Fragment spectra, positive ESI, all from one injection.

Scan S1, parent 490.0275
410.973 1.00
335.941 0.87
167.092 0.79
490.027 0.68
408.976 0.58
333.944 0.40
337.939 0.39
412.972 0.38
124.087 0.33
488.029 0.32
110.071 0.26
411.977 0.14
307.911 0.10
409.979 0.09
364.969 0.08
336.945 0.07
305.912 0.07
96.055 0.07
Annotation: Likely inorganic or metal-containing ion. Confidence 0.80. It comes off at 4.9 min.

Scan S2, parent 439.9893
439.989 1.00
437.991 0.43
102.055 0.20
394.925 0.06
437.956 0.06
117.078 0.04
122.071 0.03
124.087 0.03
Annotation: By mass alone: 124.087 C6H10N3+, 122.071 C6H8N3+, 102.055 C4H8NO2+. It comes off at 4.9 min.

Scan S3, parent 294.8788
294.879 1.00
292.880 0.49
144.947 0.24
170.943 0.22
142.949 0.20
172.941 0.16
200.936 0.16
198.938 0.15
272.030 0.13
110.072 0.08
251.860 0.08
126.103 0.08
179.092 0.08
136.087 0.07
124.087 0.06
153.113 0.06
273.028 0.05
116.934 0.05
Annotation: Likely inorganic or metal-containing ion. Confidence 0.80. It comes off at 4.9 min.

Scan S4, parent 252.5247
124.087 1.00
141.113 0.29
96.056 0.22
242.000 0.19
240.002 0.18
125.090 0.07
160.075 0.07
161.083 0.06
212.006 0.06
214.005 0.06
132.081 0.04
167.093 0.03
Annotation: Unassigned. It comes off at 4.9 min.

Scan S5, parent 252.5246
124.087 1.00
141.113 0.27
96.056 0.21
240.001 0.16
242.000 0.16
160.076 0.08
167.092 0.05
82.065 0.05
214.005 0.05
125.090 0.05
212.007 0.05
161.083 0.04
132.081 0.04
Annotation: No confident match or formula. It comes off at 4.9 min.

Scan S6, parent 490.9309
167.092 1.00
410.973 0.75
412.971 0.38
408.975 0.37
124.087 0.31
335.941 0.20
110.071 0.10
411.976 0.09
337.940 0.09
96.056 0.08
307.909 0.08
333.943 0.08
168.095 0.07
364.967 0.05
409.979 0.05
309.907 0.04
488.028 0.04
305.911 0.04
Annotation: Likely inorganic or metal-containing ion. Confidence 0.80. It comes off at 4.9 min.

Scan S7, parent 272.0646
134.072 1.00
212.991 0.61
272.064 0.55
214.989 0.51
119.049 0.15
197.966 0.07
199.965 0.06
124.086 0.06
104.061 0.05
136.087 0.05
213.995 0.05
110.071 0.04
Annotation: Neutral losses: C3H9N to 212.991. By mass alone: 136.087 C7H10N3+. It comes off at 4.9 min.

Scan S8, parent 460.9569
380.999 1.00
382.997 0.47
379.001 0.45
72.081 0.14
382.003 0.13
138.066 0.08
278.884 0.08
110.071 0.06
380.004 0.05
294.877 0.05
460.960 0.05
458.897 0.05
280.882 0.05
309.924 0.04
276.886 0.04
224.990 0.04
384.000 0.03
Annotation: Neutral losses: SO3 to 380.999. By mass alone: 138.066 C6H8N3O+, 110.071 C5H8N3+, 72.081 C4H10N+. It comes off at 4.9 min.

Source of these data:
Species: Aplysina (sponge)
Method: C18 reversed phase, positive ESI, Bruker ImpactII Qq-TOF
Extract: dichloromethane-methanol (1:1)
Material: frozen sponge tissue
Data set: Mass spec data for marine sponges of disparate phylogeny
